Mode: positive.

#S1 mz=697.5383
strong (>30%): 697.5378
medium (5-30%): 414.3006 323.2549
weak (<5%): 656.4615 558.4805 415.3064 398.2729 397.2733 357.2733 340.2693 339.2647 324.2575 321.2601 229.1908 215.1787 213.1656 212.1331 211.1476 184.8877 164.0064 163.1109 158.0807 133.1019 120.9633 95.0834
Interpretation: Best ion formula, uncertain: C42H74NaO6+. It comes off at 574 s.

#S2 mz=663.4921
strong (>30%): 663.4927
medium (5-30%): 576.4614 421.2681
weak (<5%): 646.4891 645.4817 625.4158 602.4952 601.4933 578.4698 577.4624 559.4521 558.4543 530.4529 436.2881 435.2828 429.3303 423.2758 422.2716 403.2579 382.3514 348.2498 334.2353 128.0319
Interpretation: Tentatively Topostin D (D640), CCCCCCCCCCCCCC(CC(=O)NCC(=O)NC(CO)C(=O)O)OC(=O)CCCCCCCCCCCC(C)C or a related isomer (C36H68N2O7, [M+Na]+). Confidence 0.53. It comes off at 586 s.
Peak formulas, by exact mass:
  128.0319 C3H7NNaO3+
  435.2828 C22H40N2NaO5+
  559.4521 C32H63O7+ loss of C4H5N2Na
  576.4614 C35H62NO5+ loss of CH6NNaO2
  578.4698 C33H65NNaO5+ loss of C3H3NO2
  645.4817 C36H66N2NaO6+ loss of H2O
  646.4891 C36H67N2NaO6+•
  663.4927 C36H68N2NaO7+ precursor
Possible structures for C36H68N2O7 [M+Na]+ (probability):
  CC(C)CCCCCCCCCCCC(=O)OC(CCCCCCCCCCC(C)C)CC(=O)NCC(=O)NC(CO)C(=O)O (0.30)
  Topostin D (D640), CCCCCCCCCCCCCC(CC(=O)NCC(=O)NC(CO)C(=O)O)OC(=O)CCCCCCCCCCCC(C)C (0.11)
  NAGlySer 15:0/16:0, CCCCCCCCCCCCCCC(=O)OC(CCCCCCCC)CCCCCCC(=O)NCC(=O)NC(CO)C(=O)O (0.04)
  CC(C)CCCCCCCCCCCC(CC(=O)NCC(=O)NC(CO)C(=O)O)OC(=O)CCCCCCCCCCC(C)C (in silico) (0.03)
  other (0.52)

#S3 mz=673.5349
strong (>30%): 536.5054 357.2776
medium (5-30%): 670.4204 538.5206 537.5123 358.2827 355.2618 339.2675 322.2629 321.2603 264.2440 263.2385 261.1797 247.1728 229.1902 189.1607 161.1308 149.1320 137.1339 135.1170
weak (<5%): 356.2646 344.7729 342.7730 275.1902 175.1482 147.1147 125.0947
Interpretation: Best ion formula, uncertain: C42H73O6+. A better scan would help confirm this. It comes off at 557 s.

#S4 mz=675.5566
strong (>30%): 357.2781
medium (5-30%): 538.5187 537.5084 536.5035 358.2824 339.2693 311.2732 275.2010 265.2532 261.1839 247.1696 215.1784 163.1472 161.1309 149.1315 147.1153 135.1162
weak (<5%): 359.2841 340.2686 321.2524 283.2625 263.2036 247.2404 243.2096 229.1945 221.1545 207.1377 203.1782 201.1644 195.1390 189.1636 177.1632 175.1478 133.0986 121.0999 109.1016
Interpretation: C42H75O6+; most likely C42H74O6 as [M+H]+. No structure assigned. Class: Steroids and steroid derivatives. A better scan would help confirm this. Confidence 0.82. It comes off at 575 s.
Peak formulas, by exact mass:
  135.1162 C10H15+
  147.1153 C11H15+
  149.1315 C11H17+
  161.1309 C12H17+
  163.1472 C12H19+
  175.1478 C13H19+
  215.1784 C16H23+
  247.2404 C18H31+
  261.1839 C17H25O2+
  283.2625 C18H35O2+
  311.2732 C23H35+
  357.2781 C24H37O2+
Possible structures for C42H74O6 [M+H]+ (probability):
  CCCCCCC(O)CCCCCCCCCCC(=O)OC1CCC2(C)C(CCC3C2CC(O)C2(C)C(C(C)CCC(=O)O)CCC32)C1 (in silico) (0.07)
  CCCCCCC(O)CCCCCCCCCCC(=O)OC1CCC2(C)C(C1)CC(O)C1C2CCC2(C)C(C(C)CCC(=O)O)CCC12 (in silico) (0.05)
  other (0.88)

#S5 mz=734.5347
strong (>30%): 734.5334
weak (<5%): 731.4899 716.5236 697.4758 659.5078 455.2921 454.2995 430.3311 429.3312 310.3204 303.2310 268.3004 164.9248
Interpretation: C44H73NNaO6+; most likely C44H73NO6 as [M+Na]+. No structure assigned. Class: Steroids and steroid derivatives. A better scan would help confirm this. Confidence 0.83. It comes off at 585 s.
Peak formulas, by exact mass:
  303.2310 C20H31O2+
  429.3312 C26H46NaO3+
  430.3311 C27H44NO3+
  734.5334 C44H73NNaO6+ precursor
Possible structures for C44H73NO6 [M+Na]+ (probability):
  CCCCCC=CCC=CCCCCCCCC(=O)OC1CCC2(C)C(CCC3C2CC(O)C2(C)C(C(C)CCC(=O)NCC(=O)O)CCC32)C1 (0.39)
  CCCCCC=CCC=CCCCCCCCC(=O)OC1CCC2(C)C(C1)CC(O)C1C2CCC2(C)C(C(C)CCC(=O)NCC(=O)O)CCC12 (in silico) (0.05)
  other (0.56)

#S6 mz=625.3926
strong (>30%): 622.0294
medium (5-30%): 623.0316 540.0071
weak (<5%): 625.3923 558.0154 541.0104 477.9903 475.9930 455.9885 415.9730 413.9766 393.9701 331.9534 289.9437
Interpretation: Best ion formula, uncertain: C34H57O10+. The call may need more than this one scan. Much of the strong signal is not assigned to this ion. It comes off at 540 s.

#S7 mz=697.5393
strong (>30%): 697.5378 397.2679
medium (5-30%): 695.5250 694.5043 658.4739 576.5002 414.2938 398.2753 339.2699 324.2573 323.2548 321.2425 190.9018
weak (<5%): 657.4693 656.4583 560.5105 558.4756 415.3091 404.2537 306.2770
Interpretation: Best ion formula, uncertain: C44H73O6+. A better scan would help confirm this. It comes off at 567 s.

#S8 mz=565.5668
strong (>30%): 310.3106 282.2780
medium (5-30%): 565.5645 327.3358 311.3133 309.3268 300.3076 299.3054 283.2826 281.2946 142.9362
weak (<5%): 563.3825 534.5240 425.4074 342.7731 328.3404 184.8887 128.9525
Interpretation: [M+H]+ of C36H72N2O2; probably N-[2-(hexadecanoylamino)ethyl]octadecanamide, CCCCCCCCCCCCCCCCCC(=O)NCCNC(=O)CCCCCCCCCCCCCCC or a near isomer. Confidence 0.73. It comes off at 565 s.
Peak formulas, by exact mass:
  281.2946 C18H37N2+
  282.2780 C18H36NO+
  299.3054 C18H39N2O+
  310.3106 C20H40NO+
  327.3358 C20H43N2O+
  565.5645 C36H73N2O2+ precursor
Possible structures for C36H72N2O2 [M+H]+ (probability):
  N-[2-(hexadecanoylamino)ethyl]octadecanamide, CCCCCCCCCCCCCCCCCC(=O)NCCNC(=O)CCCCCCCCCCCCCCC (0.73)
  other (0.27)

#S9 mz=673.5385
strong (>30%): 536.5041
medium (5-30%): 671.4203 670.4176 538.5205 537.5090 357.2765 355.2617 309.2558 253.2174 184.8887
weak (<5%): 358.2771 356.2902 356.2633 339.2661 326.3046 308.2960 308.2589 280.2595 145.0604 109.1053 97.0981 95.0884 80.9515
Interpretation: Composition C42H73O6+; not identified further. A better scan would help confirm this. It comes off at 563 s.

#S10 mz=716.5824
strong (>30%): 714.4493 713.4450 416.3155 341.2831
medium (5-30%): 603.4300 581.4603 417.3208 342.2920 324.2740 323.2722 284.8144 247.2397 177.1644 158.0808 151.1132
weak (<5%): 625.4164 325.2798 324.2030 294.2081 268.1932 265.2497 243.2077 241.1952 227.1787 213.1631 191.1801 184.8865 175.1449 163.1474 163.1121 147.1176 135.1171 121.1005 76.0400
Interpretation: Best ion formula, uncertain: C44H78NO6+. Confidence 0.64. It comes off at 580 s.
Peak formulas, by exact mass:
  135.1171 C10H15+
  158.0808 C7H12NO3+
  247.2397 C18H31+
  323.2722 C24H35+
  341.2831 C24H37O+
  342.2920 C24H38O+•
  416.3155 C26H42NO3+
Possible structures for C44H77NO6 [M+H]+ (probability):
  CCCCCCC(O)CCCCCCCCCCC(=O)OC1CCC2(C)C(CCC3C2CCC2(C)C(C(C)CCC(=O)NCC(=O)O)CCC32)C1 (in silico) (0.18)
  other (0.82)

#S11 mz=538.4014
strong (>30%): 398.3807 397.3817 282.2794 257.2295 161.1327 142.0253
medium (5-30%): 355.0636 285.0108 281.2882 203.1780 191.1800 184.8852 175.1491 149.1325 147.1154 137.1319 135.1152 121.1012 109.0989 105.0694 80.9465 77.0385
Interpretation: Best ion formula, uncertain: C31H57NO4P+. Confidence 0.76. It comes off at 522 s.
Peak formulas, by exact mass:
  77.0385 C6H5+
  105.0694 C8H9+
  121.1012 C9H13+
  135.1152 C10H15+
  137.1319 C10H17+
  142.0253 C2H9NO4P+
  147.1154 C11H15+
  149.1325 C11H17+
  203.1780 C15H23+
  282.2794 C18H36NO+
  397.3817 C29H49+ loss of C2H8NO4P
Possible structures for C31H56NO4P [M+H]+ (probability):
  CCC(CCC(C)C1CCC2C3CC=C4CC(OP(=O)(O)OCCN)CCC4(C)C3CCC12C)C(C)C (0.30)
  other (0.70)

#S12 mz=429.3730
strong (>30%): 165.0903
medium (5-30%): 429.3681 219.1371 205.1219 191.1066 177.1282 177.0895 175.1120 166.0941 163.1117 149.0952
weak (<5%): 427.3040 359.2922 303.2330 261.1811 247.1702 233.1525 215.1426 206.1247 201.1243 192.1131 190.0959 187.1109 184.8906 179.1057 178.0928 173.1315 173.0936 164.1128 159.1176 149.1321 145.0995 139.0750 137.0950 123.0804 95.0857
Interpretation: C29H49O2+; most likely C29H48O2 as [M+H]+. No structure assigned. Class: Prenol lipids. Confidence 0.72. It comes off at 585 s.
Peak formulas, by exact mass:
  149.0952 C10H13O+
  163.1117 C11H15O+
  165.0903 C10H13O2+
  177.0895 C11H13O2+
  179.1057 C11H15O2+
  191.1066 C12H15O2+
  205.1219 C13H17O2+
  219.1371 C14H19O2+
  233.1525 C15H21O2+ loss of C14H28
  429.3681 C29H49O2+ precursor
Possible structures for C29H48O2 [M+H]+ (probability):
  C=C(C)CCCC(C)CCCC(C)CCCC1(C)CCc2c(C)c(O)c(C)c(C)c2O1 (0.30)
  C=C(C)C(CCC(C)CCCC(C)C)CCC1(C)CCc2c(C)c(O)c(C)c(C)c2O1 (0.03)
  other (0.67)

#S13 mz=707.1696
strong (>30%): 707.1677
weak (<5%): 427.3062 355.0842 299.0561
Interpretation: Reads as siloxane background ion. A better scan would help confirm this. Confidence 0.93. It comes off at 559 s.

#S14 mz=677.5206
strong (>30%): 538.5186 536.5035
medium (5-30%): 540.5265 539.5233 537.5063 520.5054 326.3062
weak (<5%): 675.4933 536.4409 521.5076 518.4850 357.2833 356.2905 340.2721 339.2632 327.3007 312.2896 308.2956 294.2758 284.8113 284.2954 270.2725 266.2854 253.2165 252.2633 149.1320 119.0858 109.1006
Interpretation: Tentatively the lipid PE-Cer 34:1;O3 (C36H73N2O7P, [M+H]+). Confidence 0.61. It comes off at 563 s.
Peak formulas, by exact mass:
  520.5054 C34H66NO2+ loss of C2H8NO5P
  536.5035 C34H66NO3+ loss of C2H8NO4P
  538.5186 C34H68NO3+ loss of C2H6NO4P

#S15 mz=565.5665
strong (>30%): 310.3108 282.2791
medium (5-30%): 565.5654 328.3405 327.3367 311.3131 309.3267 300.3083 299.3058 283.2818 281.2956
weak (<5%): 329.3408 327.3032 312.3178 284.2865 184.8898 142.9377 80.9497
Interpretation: [M+H]+ of C36H72N2O2; probably N-[2-(hexadecanoylamino)ethyl]octadecanamide, CCCCCCCCCCCCCCCCCC(=O)NCCNC(=O)CCCCCCCCCCCCCCC or a near isomer. Class: Fatty Acyls. Confidence 0.73. It comes off at 567 s.
Peak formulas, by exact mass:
  282.2791 C18H36NO+
  299.3058 C18H39N2O+
  309.3267 C20H41N2+
  310.3108 C20H40NO+
  327.3367 C20H43N2O+
  565.5654 C36H73N2O2+ precursor
Possible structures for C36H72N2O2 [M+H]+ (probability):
  N-[2-(hexadecanoylamino)ethyl]octadecanamide, CCCCCCCCCCCCCCCCCC(=O)NCCNC(=O)CCCCCCCCCCCCCCC (0.73)
  other (0.27)

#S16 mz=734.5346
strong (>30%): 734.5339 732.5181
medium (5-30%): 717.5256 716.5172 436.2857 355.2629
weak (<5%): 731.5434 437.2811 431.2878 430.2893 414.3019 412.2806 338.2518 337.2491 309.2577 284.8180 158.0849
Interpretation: Best ion formula, uncertain: C44H73NNaO6+. A better scan would help confirm this. It comes off at 577 s.

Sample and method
Organism: Homo sapiens
Mass spectrometer: maXis
Preparation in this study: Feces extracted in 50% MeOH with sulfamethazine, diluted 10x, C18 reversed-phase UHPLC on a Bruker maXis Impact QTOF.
Study design: Fecal samples from people with HIV who use opioids and methamphetamine were profiled by untargeted metabolomics. Each sample was run with and without a buffer, alongside blanks and standard mixes. The design mainly compares the two preparations.
Method: C18 RP-UHPLC, Bruker maXis Impact
Clinical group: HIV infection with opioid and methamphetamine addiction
Extract: 50% methanol
Material: feces
Treatment: no buffer
Dataset: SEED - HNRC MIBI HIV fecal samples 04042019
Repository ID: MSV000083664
